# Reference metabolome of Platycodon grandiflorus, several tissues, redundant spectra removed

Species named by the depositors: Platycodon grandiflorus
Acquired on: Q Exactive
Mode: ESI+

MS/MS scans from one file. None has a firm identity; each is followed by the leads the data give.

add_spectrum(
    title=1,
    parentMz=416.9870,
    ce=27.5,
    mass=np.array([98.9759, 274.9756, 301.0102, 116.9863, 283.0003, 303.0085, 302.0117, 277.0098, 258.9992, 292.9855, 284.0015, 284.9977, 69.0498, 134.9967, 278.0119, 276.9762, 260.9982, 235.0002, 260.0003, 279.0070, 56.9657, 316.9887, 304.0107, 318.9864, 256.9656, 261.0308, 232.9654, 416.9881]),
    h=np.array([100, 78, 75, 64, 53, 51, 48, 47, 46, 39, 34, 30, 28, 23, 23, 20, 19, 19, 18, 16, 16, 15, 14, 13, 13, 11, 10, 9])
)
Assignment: Probably not a sample metabolite as such: calcium adduct ion, CaC15H9N2O10+.

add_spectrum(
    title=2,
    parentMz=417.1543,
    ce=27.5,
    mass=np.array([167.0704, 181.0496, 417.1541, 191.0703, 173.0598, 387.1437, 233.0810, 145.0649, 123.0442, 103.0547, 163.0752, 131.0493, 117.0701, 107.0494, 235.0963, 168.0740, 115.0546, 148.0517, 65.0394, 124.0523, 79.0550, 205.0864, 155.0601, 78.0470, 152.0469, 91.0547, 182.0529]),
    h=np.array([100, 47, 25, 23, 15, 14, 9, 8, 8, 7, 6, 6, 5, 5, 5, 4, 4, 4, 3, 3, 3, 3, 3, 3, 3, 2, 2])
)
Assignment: Tentatively Ciwujiatone, COc1cc(C(=O)C2COC(c3cc(OC)c(O)c(OC)c3)C2CO)cc(OC)c1O (C22H26O9, [M+H-H2O]+). Likely class: Furanoid lignans.
Chance of each structure for C22H26O9 [M+H-H2O]+: 57% Ciwujiatone, COc1cc(C(=O)C2COC(c3cc(OC)c(O)c(OC)c3)C2CO)cc(OC)c1O; 3% COc1cc(C2OCC3C2COC3(O)c2cc(OC)c(O)c(OC)c2)cc(OC)c1O (in silico); 40% something else
Peak formulas, by exact mass: 103.0547: C8H7+; 107.0494: C7H7O+; 117.0701: C9H9+; 123.0442: C7H7O2+; 131.0493: C9H7O+; 145.0649: C10H9O+; 163.0752: C10H11O2+; 167.0704: C9H11O3+; 173.0598: C11H9O2+; 181.0496: C9H9O4+; 191.0703: C11H11O3+; 233.0810: C13H13O4+ (C9H12O4 lost); 235.0963: C13H15O4+ (C9H10O4 lost); 387.1437: C21H23O7+ (CH2O lost); 417.1541: precursor

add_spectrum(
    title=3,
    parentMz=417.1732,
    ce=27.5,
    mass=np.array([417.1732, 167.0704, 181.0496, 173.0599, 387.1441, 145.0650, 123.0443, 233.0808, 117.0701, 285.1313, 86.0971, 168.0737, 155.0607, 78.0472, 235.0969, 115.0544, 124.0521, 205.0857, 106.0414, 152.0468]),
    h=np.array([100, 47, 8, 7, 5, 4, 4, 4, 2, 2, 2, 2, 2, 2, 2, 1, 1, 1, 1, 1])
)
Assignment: By mass alone: 123.0443 C7H7O2+.

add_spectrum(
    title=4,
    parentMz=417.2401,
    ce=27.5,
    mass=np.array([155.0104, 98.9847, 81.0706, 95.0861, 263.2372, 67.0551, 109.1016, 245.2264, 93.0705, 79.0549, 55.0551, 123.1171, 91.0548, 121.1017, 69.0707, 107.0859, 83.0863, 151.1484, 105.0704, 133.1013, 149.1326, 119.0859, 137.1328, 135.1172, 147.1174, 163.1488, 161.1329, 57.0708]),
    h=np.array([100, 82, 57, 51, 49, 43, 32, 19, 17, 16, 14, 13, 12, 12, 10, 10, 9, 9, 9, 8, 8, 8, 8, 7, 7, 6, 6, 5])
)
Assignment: Best ion formula, uncertain: C21H38O6P+.
Chance of each structure for C21H37O6P [M+H]+: 43% CPA(18:2(9Z,12Z)/0:0), CCCCCC=CCC=CCCCCCCCC(=O)OCC1COP(=O)(O)O1; 57% something else
Peak formulas, by exact mass: 55.0551: C4H7+; 57.0708: C4H9+; 67.0551: C5H7+; 69.0707: C5H9+; 79.0549: C6H7+; 81.0706: C6H9+; 83.0863: C6H11+; 91.0548: C7H7+; 93.0705: C7H9+; 95.0861: C7H11+; 98.9847: H4O4P+; 105.0704: C8H9+; 107.0859: C8H11+; 109.1016: C8H13+; 119.0859: C9H11+; 121.1017: C9H13+; 123.1171: C9H15+; 133.1013: C10H13+; 135.1172: C10H15+; 137.1328: C10H17+; 147.1174: C11H15+; 149.1326: C11H17+; 151.1484: C11H19+; 155.0104: C3H8O5P+; 161.1329: C12H17+; 163.1488: C12H19+; 245.2264: C18H29+ (C3H9O6P lost); 263.2372: C18H31O+ (C3H7O5P lost)

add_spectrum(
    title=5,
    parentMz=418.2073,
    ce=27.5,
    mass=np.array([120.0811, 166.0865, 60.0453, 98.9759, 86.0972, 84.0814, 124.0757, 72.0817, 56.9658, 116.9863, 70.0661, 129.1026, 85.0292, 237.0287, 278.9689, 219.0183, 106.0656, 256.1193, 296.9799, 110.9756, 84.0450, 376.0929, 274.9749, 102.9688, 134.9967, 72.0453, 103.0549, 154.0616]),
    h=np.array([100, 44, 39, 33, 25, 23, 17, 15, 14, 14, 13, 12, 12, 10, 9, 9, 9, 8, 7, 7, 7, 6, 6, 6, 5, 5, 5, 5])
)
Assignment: By mass alone: 129.1026 C6H13N2O+, 124.0757 C7H10NO+, 120.0811 C8H10N+, 106.0656 C7H8N+, 103.0549 C8H7+, 86.0972 C5H12N+, 84.0814 C5H10N+, 84.0450 C4H6NO+. Possible markers: 120.0811 (phenylalanine immonium), 86.0972 (leucine or isoleucine immonium), 84.0814 (lysine or pipecolate immonium).

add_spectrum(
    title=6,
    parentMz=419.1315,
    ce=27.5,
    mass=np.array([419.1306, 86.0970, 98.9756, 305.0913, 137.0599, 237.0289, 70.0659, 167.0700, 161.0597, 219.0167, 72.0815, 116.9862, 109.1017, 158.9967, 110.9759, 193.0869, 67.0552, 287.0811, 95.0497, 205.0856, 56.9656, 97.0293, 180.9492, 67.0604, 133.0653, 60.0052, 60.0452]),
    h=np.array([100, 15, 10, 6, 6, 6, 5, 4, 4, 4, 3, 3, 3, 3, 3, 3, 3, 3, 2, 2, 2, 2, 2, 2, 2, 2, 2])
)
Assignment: By mass alone: 109.1017 C8H13+, 95.0497 C6H7O+, 86.0970 C5H12N+. Possible markers: 86.0970 (leucine or isoleucine immonium).

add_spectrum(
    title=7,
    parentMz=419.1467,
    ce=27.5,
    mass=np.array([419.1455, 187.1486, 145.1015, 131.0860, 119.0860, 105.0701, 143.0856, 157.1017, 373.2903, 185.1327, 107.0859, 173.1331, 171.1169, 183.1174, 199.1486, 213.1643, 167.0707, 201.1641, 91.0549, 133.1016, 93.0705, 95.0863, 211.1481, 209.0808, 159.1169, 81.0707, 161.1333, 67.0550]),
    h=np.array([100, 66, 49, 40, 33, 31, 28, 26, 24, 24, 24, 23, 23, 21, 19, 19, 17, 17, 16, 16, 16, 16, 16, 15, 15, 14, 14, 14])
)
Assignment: Best ion formula, uncertain: C20H28KO7+.
Peak formulas, by exact mass: 67.0550: C5H7+; 81.0707: C6H9+; 91.0549: C7H7+; 93.0705: C7H9+; 95.0863: C7H11+; 105.0701: C8H9+; 107.0859: C8H11+; 119.0860: C9H11+; 131.0860: C10H11+; 133.1016: C10H13+; 143.0856: C11H11+; 145.1015: C11H13+; 157.1017: C12H13+; 159.1169: C12H15+; 161.1333: C12H17+; 167.0707: C9H11O3+; 171.1169: C13H15+; 173.1331: C13H17+; 183.1174: C14H15+; 185.1327: C14H17+; 187.1486: C14H19+; 199.1486: C15H19+; 201.1641: C15H21+; 209.0808: C11H13O4+; 211.1481: C16H19+; 213.1643: C16H21+; 419.1455: precursor

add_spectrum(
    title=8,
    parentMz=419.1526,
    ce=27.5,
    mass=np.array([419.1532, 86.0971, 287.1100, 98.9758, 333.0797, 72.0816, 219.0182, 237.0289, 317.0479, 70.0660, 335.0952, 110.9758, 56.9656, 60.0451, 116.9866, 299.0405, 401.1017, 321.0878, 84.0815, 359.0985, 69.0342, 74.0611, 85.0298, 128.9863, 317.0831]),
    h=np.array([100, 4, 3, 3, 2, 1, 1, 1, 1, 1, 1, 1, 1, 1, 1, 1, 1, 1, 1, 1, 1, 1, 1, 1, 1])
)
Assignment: Losses from the precursor: C5H8O4 to 287.1100. By mass alone: 86.0971 C5H12N+, 84.0815 C5H10N+, 69.0342 C4H5O+. Possible markers: 86.0971 (leucine or isoleucine immonium), 84.0815 (lysine or pipecolate immonium).

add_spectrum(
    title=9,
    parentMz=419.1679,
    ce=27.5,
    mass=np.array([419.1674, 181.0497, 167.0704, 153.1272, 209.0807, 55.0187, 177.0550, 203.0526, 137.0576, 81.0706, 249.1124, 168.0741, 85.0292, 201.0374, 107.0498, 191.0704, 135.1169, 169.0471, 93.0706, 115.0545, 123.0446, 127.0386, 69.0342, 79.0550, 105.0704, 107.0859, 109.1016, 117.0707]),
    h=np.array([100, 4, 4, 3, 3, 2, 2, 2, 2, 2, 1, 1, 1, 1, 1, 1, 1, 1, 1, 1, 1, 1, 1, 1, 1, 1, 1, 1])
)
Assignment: Best ion formula, uncertain: C20H28NaO8+.
Peak formulas, by exact mass: 55.0187: C3H3O+; 69.0342: C4H5O+; 79.0550: C6H7+; 81.0706: C6H9+; 85.0292: C4H5O2+; 93.0706: C7H9+; 105.0704: C8H9+; 107.0498: C7H7O+; 107.0859: C8H11+; 109.1016: C8H13+; 115.0545: C9H7+; 117.0707: C9H9+; 123.0446: C7H7O2+; 127.0386: C6H7O3+; 135.1169: C10H15+; 137.0576: C6H10NaO2+; 153.1272: C10H17O+; 167.0704: C9H11O3+; 169.0471: C6H10NaO4+; 177.0550: C10H9O3+; 181.0497: C9H9O4+; 191.0704: C11H11O3+; 201.0374: C6H10NaO6+; 203.0526: C6H12NaO6+; 209.0807: C11H13O4+; 249.1124: C14H17O4+ (C6H11NaO4 lost); 419.1674: precursor

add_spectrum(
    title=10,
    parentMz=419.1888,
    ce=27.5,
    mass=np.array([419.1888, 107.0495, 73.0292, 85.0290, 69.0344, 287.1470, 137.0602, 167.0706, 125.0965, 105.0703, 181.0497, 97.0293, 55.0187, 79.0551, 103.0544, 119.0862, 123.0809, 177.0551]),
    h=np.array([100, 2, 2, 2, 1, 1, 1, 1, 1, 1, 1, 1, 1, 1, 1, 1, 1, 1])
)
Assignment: Losses from the precursor: C5H8O4 to 287.1470. By mass alone: 137.0602 C8H9O2+, 125.0965 C8H13O+, 123.0809 C8H11O+, 119.0862 C9H11+, 107.0495 C7H7O+, 105.0703 C8H9+, 103.0544 C8H7+, 85.0290 C4H5O2+.

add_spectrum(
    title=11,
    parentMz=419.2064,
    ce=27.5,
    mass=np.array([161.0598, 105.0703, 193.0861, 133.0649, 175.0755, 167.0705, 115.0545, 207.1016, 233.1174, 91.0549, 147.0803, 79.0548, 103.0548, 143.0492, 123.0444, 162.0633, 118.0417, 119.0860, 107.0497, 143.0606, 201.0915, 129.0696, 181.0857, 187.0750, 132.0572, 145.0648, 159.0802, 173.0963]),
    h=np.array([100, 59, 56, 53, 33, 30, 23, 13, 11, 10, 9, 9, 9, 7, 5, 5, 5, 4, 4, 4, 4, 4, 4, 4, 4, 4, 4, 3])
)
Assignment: Likely formula C23H30O7 ([M+H]+, ion C23H31O7+).
Peak formulas, by exact mass: 79.0548: C6H7+; 91.0549: C7H7+; 103.0548: C8H7+; 105.0703: C8H9+; 107.0497: C7H7O+; 115.0545: C9H7+; 119.0860: C9H11+; 123.0444: C7H7O2+; 129.0696: C10H9+; 133.0649: C9H9O+; 143.0492: C10H7O+; 147.0803: C10H11O+; 161.0598: C10H9O2+; 167.0705: C9H11O3+; 175.0755: C11H11O2+; 193.0861: C11H13O3+; 201.0915: C13H13O2+; 207.1016: C12H15O3+; 233.1174: C14H17O3+ (C9H14O4 lost)

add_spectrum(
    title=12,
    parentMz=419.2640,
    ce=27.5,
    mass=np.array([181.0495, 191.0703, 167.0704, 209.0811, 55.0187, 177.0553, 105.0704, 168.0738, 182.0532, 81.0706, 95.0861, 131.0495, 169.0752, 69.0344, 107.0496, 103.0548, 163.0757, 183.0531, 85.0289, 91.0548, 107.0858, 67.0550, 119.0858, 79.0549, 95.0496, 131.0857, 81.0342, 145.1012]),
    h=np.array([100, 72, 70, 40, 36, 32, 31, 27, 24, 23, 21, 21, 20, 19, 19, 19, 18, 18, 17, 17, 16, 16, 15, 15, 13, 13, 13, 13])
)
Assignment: Likely formula C21H38O8 ([M+H]+, ion C21H39O8+).
Peak formulas, by exact mass: 55.0187: C3H3O+; 67.0550: C5H7+; 69.0344: C4H5O+; 79.0549: C6H7+; 81.0342: C5H5O+; 81.0706: C6H9+; 85.0289: C4H5O2+; 91.0548: C7H7+; 95.0496: C6H7O+; 95.0861: C7H11+; 103.0548: C8H7+; 105.0704: C8H9+; 107.0496: C7H7O+; 107.0858: C8H11+; 119.0858: C9H11+; 131.0495: C9H7O+; 131.0857: C10H11+; 145.1012: C11H13+; 163.0757: C10H11O2+; 167.0704: C9H11O3+; 177.0553: C10H9O3+; 181.0495: C9H9O4+; 191.0703: C11H11O3+; 209.0811: C11H13O4+

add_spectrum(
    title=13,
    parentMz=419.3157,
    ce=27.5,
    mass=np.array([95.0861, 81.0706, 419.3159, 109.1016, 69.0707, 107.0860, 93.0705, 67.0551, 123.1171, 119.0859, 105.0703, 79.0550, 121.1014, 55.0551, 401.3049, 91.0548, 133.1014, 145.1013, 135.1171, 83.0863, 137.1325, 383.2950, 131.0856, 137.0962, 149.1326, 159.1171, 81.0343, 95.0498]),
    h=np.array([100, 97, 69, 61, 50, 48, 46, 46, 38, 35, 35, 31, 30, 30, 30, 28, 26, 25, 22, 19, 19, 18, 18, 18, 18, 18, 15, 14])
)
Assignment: Best ion formula, uncertain: C26H43O4+. This spectrum alone may not be enough to confirm it.
Peak formulas, by exact mass: 55.0551: C4H7+; 67.0551: C5H7+; 69.0707: C5H9+; 79.0550: C6H7+; 81.0343: C5H5O+; 81.0706: C6H9+; 83.0863: C6H11+; 91.0548: C7H7+; 93.0705: C7H9+; 95.0498: C6H7O+; 95.0861: C7H11+; 105.0703: C8H9+; 107.0860: C8H11+; 109.1016: C8H13+; 119.0859: C9H11+; 121.1014: C9H13+; 123.1171: C9H15+; 131.0856: C10H11+; 133.1014: C10H13+; 135.1171: C10H15+; 137.0962: C9H13O+; 137.1325: C10H17+; 145.1013: C11H13+; 149.1326: C11H17+; 159.1171: C12H15+; 383.2950: C26H39O2+ (2 H2O lost); 401.3049: C26H41O3+ (H2O lost); 419.3159: precursor

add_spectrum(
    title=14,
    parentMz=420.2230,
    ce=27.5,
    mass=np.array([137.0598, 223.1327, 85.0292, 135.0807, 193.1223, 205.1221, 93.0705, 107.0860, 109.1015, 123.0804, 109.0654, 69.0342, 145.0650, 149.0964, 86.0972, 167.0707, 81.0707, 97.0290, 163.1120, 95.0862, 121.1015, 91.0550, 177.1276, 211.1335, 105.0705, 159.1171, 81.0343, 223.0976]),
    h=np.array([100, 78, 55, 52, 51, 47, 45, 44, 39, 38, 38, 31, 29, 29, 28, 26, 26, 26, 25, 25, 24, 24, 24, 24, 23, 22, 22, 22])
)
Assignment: Best ion formula, uncertain: C19H34NO9+.
Peak formulas, by exact mass: 69.0342: C4H5O+; 81.0343: C5H5O+; 81.0707: C6H9+; 85.0292: C4H5O2+; 91.0550: C7H7+; 93.0705: C7H9+; 95.0862: C7H11+; 97.0290: C5H5O2+; 105.0705: C8H9+; 107.0860: C8H11+; 109.0654: C7H9O+; 109.1015: C8H13+; 121.1015: C9H13+; 123.0804: C8H11O+; 135.0807: C9H11O+; 137.0598: C8H9O2+; 145.0650: C10H9O+; 149.0964: C10H13O+; 159.1171: C12H15+; 163.1120: C11H15O+; 167.0707: C9H11O3+; 177.1276: C12H17O+; 193.1223: C12H17O2+; 205.1221: C13H17O2+; 211.1335: C12H19O3+; 223.0976: C12H15O4+ (C7H19NO5 lost); 223.1327: C13H19O3+ (C6H15NO6 lost)

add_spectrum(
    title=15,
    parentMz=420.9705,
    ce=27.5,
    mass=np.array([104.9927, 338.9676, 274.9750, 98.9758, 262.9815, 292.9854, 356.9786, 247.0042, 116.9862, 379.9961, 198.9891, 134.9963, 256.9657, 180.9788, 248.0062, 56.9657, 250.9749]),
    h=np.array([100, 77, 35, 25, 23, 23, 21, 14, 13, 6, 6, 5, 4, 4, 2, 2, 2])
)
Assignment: Likely inorganic or metal-containing ion.

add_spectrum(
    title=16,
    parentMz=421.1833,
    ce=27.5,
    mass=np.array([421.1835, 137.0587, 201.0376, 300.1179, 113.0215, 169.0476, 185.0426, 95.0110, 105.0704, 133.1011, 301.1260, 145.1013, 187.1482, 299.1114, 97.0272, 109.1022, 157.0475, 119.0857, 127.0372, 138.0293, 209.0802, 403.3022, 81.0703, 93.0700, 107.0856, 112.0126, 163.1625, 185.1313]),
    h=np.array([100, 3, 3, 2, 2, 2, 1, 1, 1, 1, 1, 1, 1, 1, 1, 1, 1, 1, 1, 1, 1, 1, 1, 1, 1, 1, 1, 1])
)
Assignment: Best ion formula, uncertain: C20H30NaO8+.
Peak formulas, by exact mass: 81.0703: C6H9+; 93.0700: C7H9+; 95.0110: C3H4NaO2+; 97.0272: C3H6NaO2+; 105.0704: C8H9+; 107.0856: C8H11+; 109.1022: C8H13+; 113.0215: C3H6NaO3+; 119.0857: C9H11+; 127.0372: C4H8NaO3+; 133.1011: C10H13+; 145.1013: C11H13+; 157.0475: C5H10NaO4+; 169.0476: C6H10NaO4+; 185.0426: C6H10NaO5+; 187.1482: C14H19+; 201.0376: C6H10NaO6+; 299.1114: C12H20NaO7+ (C8H10O lost); 301.1260: C12H22NaO7+ (C8H8O lost); 421.1835: precursor

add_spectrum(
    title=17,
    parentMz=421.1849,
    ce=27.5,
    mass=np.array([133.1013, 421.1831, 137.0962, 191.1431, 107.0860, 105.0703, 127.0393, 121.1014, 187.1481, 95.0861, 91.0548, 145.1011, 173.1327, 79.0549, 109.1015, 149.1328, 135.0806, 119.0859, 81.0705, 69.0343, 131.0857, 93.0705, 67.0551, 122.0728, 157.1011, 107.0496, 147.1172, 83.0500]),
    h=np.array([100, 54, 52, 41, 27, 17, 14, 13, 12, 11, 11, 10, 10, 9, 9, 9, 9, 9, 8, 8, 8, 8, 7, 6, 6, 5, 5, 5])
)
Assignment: Tentative formulas, best first: C22H29O8+ (96% of fragment height). By mass alone: 173.1327 C13H17+, 157.1011 C12H13+, 149.1328 C11H17+, 147.1172 C11H15+, 145.1011 C11H13+, 137.0962 C9H13O+, 135.0806 C9H11O+, 133.1013 C10H13+, 131.0857 C10H11+, 127.0393 C6H7O3+, 121.1014 C9H13+, 119.0859 C9H11+, 109.1015 C8H13+, 107.0860 C8H11+, 107.0496 C7H7O+, 105.0703 C8H9+, 95.0861 C7H11+, 93.0705 C7H9+, 91.0548 C7H7+, 81.0705 C6H9+, 79.0549 C6H7+.

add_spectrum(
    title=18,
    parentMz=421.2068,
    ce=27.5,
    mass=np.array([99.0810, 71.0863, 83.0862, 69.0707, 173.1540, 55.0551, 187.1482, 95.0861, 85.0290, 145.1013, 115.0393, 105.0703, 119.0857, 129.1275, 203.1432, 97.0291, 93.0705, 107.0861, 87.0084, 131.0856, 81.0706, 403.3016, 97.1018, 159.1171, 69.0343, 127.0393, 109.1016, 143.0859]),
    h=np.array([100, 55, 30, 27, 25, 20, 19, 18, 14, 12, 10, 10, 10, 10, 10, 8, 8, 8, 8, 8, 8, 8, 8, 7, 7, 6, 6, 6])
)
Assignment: Likely formula C19H32O10 ([M+H]+, ion C19H33O10+).
Peak formulas, by exact mass: 55.0551: C4H7+; 69.0343: C4H5O+; 69.0707: C5H9+; 71.0863: C5H11+; 81.0706: C6H9+; 83.0862: C6H11+; 85.0290: C4H5O2+; 87.0084: C3H3O3+; 93.0705: C7H9+; 95.0861: C7H11+; 97.0291: C5H5O2+; 97.1018: C7H13+; 99.0810: C6H11O+; 105.0703: C8H9+; 107.0861: C8H11+; 109.1016: C8H13+; 115.0393: C5H7O3+; 119.0857: C9H11+; 127.0393: C6H7O3+; 129.1275: C8H17O+; 131.0856: C10H11+; 143.0859: C11H11+; 145.1013: C11H13+; 159.1171: C12H15+; 173.1540: C10H21O2+; 187.1482: C14H19+; 203.1432: C14H19O+

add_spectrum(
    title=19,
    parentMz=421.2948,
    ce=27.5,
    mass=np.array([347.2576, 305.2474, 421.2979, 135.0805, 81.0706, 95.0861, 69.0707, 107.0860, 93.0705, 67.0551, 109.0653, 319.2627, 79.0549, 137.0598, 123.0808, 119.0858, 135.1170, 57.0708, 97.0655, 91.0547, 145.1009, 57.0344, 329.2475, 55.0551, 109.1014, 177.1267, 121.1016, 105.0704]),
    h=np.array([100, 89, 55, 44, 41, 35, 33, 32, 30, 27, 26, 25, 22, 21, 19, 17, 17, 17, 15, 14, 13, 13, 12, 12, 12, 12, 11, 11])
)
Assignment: Composition C25H41O5+; not identified further.
Peak formulas, by exact mass: 55.0551: C4H7+; 57.0344: C3H5O+; 57.0708: C4H9+; 67.0551: C5H7+; 69.0707: C5H9+; 79.0549: C6H7+; 81.0706: C6H9+; 91.0547: C7H7+; 93.0705: C7H9+; 95.0861: C7H11+; 97.0655: C6H9O+; 105.0704: C8H9+; 107.0860: C8H11+; 109.0653: C7H9O+; 109.1014: C8H13+; 119.0858: C9H11+; 121.1016: C9H13+; 123.0808: C8H11O+; 135.0805: C9H11O+; 135.1170: C10H15+; 137.0598: C8H9O2+; 145.1009: C11H13+; 305.2474: C20H33O2+ (C5H8O3 lost); 329.2475: C22H33O2+ (C3H8O3 lost); 421.2979: precursor
